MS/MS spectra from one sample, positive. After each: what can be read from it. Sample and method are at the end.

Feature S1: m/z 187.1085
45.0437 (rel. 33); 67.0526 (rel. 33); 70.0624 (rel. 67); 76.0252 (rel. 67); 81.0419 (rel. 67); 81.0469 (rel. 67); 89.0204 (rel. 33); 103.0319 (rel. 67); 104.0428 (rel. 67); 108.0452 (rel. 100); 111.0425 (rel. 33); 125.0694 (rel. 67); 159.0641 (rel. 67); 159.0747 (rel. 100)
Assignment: Tentative composition C8H15N2O3+. This scan alone may not settle the call. Some main peaks are unassigned, so the spectrum may be mixed. The spectrum may be mixed. tR 85 s.

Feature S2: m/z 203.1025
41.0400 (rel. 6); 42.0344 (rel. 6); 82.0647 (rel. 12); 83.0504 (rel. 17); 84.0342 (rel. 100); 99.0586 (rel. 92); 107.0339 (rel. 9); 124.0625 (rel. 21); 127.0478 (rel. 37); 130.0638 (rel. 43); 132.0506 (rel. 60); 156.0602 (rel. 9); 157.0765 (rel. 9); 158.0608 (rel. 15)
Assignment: Tentative composition C8H15N2O4+. Another ion of the same compound would help confirm this. Some main peaks are unassigned, so the spectrum may be mixed. tR 85 s.

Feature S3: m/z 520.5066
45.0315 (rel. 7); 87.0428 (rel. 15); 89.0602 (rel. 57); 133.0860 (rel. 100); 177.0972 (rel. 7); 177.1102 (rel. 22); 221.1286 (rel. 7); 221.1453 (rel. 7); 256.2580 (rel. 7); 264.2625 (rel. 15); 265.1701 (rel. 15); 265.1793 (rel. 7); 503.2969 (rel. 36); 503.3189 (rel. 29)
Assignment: Fragments with one fitting formula: 89.0602 C4H9O2+, 87.0428 C4H7O2+. Often a marker: 89.0602 (polyethylene glycol unit); isomers are possible. No formula scored well. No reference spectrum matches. The spectrum may be mixed. tR 85 s.

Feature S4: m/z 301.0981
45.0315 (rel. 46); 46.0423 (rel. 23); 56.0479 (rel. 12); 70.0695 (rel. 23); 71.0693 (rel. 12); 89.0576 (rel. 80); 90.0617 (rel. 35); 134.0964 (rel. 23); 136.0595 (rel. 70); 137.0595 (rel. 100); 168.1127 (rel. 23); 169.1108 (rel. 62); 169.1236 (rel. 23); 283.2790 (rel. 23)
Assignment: Fragments with one fitting formula: 169.1236 C10H17O2+, 134.0964 C9H12N+, 56.0479 C3H6N+. No formula scored well. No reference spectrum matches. The spectrum may be mixed. tR 86 s.

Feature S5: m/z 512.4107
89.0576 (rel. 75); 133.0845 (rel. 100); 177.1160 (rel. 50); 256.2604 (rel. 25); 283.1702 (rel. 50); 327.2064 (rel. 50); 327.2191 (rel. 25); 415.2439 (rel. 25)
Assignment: Tentative composition C26H58NO8+. This scan alone may not settle the call. Some main peaks are unassigned, so the spectrum may be mixed. tR 86 s.

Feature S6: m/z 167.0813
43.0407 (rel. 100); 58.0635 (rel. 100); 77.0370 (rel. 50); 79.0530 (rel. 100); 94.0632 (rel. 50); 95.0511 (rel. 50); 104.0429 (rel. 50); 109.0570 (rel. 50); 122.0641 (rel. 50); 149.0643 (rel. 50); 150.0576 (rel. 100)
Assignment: Tentative composition C8H11N2O2+. This scan alone may not settle the call. The spectrum may be mixed. tR 86 s.

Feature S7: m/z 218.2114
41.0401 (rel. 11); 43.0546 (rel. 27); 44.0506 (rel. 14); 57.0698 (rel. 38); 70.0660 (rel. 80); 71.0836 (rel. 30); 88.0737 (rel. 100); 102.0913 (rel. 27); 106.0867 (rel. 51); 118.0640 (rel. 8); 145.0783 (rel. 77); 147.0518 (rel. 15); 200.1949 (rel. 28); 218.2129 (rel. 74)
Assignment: C12H28NO2+; most likely C12H27NO2 as [M+H]+. No structure assigned. tR 86 s.

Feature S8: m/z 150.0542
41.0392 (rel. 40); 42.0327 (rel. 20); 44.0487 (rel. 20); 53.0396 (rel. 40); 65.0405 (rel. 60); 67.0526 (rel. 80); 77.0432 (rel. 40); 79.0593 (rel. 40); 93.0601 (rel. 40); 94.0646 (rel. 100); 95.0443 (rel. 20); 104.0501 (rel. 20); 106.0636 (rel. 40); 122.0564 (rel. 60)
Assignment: [M+H-H2O]+ of C8H9NO3, probably Pyridoxal, Cc1ncc(CO)c(C=O)c1O. Confidence 0.71. tR 87 s.
Ranked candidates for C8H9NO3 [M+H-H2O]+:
- Pyridoxal, Cc1ncc(CO)c(C=O)c1O: 0.71
- other: 0.29
Assigned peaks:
- m/z 106.0636 C7H8N+
- m/z 104.0501 C7H6N+
- m/z 94.0646 C6H8N+
- m/z 67.0526 C5H7+
- m/z 53.0396 C4H5+
- m/z 42.0327 C2H4N+
- m/z 41.0392 C3H5+

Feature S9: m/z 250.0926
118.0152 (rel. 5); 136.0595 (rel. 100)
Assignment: C10H12N5O3+; most likely C10H11N5O3 as [M+H]+. No structure assigned. Confidence 0.83. tR 87 s.
Ranked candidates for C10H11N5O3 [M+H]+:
- Nc1ncnc2c1ncn2C1C=C(O)C(CO)O1 (in silico): 0.12
- Nc1ncnc2c1ncn2C1OC(CO)C=C1O: 0.08
- Nc1ncnc2c1ncn2C1OC(CO)C2OC21: 0.04
- other: 0.76

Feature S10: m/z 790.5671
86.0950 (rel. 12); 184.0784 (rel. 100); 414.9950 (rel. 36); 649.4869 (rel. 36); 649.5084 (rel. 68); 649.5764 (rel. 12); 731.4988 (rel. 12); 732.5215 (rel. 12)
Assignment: Fragments with one fitting formula: 86.0950 C5H12N+. No formula scored well. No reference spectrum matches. The spectrum may be mixed. tR 87 s.

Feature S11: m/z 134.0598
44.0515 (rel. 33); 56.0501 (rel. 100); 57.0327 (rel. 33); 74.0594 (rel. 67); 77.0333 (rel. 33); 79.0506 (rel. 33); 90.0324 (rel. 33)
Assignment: The ion is C8H8NO+. This scan alone may not settle the call. tR 88 s.

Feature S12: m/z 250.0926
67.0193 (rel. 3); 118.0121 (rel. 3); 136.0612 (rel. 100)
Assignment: The ion is C10H12N5O3+. Confidence 1.00. tR 88 s.
Ranked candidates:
- Adenosine, Nc1ncnc2c1ncn2C1OC(CO)C(O)C1O as [M+H-H2O]+: 0.30
- Nc1ncnc2c1ncn2C1OC(CO)=CC1O as [M+H]+: 0.07
- 5-(6-aminopurin-9-yl)-3-hydroxyoxolane-2-carbaldehyde, Nc1ncnc2c1ncn2C1CC(O)C(C=O)O1 as [M+H]+: 0.05
- other: 0.58
Assigned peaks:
- m/z 136.0612 C5H6N5+

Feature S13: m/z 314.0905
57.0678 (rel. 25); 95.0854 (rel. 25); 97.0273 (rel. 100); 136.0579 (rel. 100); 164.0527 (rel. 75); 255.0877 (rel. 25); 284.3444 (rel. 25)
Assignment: Tentatively 5'-Deoxy-5'-(methylsulfinyl)adenosine, C[S+]([O-])CC1OC(n2cnc3c(N)ncnc32)C(O)C1O (C11H15N5O4S, [M+H]+). Class: 5'-deoxyribonucleosides. Confidence 0.68. tR 88 s.
Ranked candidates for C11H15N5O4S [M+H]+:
- 5'-Deoxy-5'-(methylsulfinyl)adenosine, C[S+]([O-])CC1OC(n2cnc3c(N)ncnc32)C(O)C1O: 0.68
- other: 0.32
Assigned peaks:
- m/z 164.0527 C9H10NS+
- m/z 97.0273 C5H5O2+
- m/z 95.0854 C7H11+

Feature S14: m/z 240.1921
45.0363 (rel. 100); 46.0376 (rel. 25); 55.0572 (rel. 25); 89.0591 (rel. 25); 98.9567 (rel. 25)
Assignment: The ion is C12H27NNaO2+. Another ion of the same compound would help confirm this. Some main peaks are unassigned, so the spectrum may be mixed. The spectrum may be mixed. tR 88 s.

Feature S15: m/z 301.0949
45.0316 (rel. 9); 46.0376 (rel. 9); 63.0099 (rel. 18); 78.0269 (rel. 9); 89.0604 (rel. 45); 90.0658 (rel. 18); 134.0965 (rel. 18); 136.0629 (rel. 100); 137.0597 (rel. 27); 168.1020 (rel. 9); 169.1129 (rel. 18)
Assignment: Fragments with one fitting formula: 134.0965 C9H12N+, 89.0604 C4H9O2+. Often a marker: 89.0604 (polyethylene glycol unit); isomers are possible. No formula scored well. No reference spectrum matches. tR 88 s.

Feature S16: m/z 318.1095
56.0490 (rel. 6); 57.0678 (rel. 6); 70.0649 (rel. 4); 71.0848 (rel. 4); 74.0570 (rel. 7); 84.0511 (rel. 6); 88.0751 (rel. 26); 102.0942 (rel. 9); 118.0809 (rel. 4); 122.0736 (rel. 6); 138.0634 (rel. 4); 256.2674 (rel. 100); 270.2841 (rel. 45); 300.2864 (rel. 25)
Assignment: Fragments with one fitting formula: 88.0751 C4H10NO+, 56.0490 C3H6N+. No formula scored well. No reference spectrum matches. The spectrum may be mixed. tR 89 s.

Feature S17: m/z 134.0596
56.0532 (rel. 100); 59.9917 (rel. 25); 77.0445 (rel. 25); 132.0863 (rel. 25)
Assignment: The ion is C8H8NO+. This scan alone may not settle the call. Some main peaks are unassigned, so the spectrum may be mixed. tR 89 s.

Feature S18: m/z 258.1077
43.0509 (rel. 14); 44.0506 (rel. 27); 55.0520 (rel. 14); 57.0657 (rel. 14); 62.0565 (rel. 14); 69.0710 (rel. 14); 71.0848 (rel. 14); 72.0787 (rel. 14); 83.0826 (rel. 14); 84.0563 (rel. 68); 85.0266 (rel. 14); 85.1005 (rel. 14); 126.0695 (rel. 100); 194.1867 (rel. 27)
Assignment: Fragments with one fitting formula: 85.1005 C6H13+, 71.0848 C5H11+, 69.0710 C5H9+, 44.0506 C2H6N+. No formula scored well. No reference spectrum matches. The spectrum may be mixed. tR 89 s.

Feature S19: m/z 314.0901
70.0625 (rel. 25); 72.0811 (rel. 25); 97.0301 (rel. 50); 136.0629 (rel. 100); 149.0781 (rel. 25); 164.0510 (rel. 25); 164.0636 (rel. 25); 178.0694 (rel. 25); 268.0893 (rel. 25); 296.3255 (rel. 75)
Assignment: Tentatively 5'-Deoxy-5'-(methylsulfinyl)adenosine, C[S+]([O-])CC1OC(n2cnc3c(N)ncnc32)C(O)C1O or a related isomer (C11H15N5O4S, [M+H]+). This scan alone may not settle the call. Confidence 0.65. The spectrum may be mixed. tR 89 s.
Assigned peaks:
- m/z 72.0811 C4H10N+

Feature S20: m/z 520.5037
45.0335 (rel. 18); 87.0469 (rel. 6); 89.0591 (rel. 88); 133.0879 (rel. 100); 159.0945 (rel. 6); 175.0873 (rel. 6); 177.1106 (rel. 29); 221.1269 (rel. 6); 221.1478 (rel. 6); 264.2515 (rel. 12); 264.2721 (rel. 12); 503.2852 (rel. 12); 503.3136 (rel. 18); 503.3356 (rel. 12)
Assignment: Fragments with one fitting formula: 89.0591 C4H9O2+, 45.0335 C2H5O+. Often a marker: 89.0591 (polyethylene glycol unit); isomers are possible. No formula scored well. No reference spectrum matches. The spectrum may be mixed. tR 89 s.

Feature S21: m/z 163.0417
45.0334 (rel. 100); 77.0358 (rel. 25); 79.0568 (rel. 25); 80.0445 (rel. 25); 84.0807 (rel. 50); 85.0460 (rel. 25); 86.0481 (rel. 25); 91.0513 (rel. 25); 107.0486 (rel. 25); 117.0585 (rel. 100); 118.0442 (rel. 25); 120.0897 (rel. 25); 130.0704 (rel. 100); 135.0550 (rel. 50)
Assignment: Fragments with one fitting formula: 45.0334 C2H5O+. No formula scored well. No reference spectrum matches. tR 90 s.

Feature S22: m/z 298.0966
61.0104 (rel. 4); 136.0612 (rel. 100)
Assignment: [M+H]+ of C11H15N5O3S, probably 5'-methylthioadenosine, CSCC1OC(n2cnc3c(N)ncnc32)C(O)C1O. Confidence 0.79. tR 91 s.
Ranked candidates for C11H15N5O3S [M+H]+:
- 5'-methylthioadenosine, CSCC1OC(n2cnc3c(N)ncnc32)C(O)C1O: 0.79
- other: 0.21
Assigned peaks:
- m/z 136.0612 C5H6N5+ protonated adenine
- m/z 61.0104 C2H5S+

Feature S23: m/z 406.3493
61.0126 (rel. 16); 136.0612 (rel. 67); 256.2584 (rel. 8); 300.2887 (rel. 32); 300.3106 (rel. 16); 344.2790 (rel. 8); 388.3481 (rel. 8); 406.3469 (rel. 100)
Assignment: Tentative formulas, best first: C22H48NO5+, score 0.10. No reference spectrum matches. tR 91 s.

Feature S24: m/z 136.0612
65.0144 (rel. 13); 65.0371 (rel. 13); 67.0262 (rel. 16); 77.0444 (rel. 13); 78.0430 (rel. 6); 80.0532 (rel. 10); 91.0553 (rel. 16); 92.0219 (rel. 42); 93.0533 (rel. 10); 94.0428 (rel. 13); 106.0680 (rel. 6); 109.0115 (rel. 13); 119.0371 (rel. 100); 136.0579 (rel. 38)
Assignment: Tentative composition C5H6N5+. This scan alone may not settle the call. tR 91 s.

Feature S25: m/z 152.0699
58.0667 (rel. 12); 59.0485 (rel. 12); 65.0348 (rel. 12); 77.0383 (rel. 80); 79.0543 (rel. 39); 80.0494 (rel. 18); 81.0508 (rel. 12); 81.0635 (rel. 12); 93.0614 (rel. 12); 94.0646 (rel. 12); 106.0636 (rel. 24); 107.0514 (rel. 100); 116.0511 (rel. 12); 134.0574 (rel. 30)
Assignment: The ion is C8H10NO2+. tR 91 s.

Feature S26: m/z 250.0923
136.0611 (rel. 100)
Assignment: C10H12N5O3+; most likely C10H11N5O3 as [M+H]+. No structure assigned. Confidence 0.83. tR 91 s.
Ranked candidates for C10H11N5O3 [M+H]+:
- Nc1ncnc2c1ncn2C1C=C(O)C(CO)O1 (in silico): 0.12
- Nc1ncnc2c1ncn2C1OC(CO)C=C1O: 0.08
- Nc1ncnc2c1ncn2C1OC(CO)C2OC21: 0.04
- other: 0.76
Assigned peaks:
- m/z 136.0611 C5H6N5+

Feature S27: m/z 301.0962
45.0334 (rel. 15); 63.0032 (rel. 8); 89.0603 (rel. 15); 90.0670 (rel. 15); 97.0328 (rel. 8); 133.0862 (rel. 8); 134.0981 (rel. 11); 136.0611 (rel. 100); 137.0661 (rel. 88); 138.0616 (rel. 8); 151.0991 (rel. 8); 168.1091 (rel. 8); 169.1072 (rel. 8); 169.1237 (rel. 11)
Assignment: Fragments with one fitting formula: 169.1237 C10H17O2+, 89.0603 C4H9O2+, 45.0334 C2H5O+. Often a marker: 89.0603 (polyethylene glycol unit); isomers are possible. No formula scored well. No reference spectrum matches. The spectrum may be mixed. tR 91 s.

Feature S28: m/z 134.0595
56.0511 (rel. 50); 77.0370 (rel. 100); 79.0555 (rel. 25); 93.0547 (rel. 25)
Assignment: The ion is C8H8NO+. This scan alone may not settle the call. Confidence 0.98. tR 92 s.
Assigned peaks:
- m/z 79.0555 C6H7+
- m/z 77.0370 C6H5+

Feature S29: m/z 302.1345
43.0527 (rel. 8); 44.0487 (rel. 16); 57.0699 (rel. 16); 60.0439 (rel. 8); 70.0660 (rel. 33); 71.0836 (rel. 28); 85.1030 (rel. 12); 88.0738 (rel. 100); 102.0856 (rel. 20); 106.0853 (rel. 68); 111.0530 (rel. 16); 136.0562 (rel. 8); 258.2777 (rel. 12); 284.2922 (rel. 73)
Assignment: Fragments with one fitting formula: 106.0853 C4H12NO2+, 70.0660 C4H8N+, 60.0439 C2H6NO+, 57.0699 C4H9+, 44.0487 C2H6N+, 43.0527 C3H7+. Often a marker: 70.0660 (proline immonium); isomers are possible. No formula scored well. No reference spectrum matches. The spectrum may be mixed. tR 92 s.

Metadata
Sample origin: Homo sapiens
MS platform: ABI Sciex 6600 TripleTOF
Genotype: circLARP2 knockout
Strain: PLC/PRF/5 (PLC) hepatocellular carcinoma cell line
Material: Cultured cells
Sample: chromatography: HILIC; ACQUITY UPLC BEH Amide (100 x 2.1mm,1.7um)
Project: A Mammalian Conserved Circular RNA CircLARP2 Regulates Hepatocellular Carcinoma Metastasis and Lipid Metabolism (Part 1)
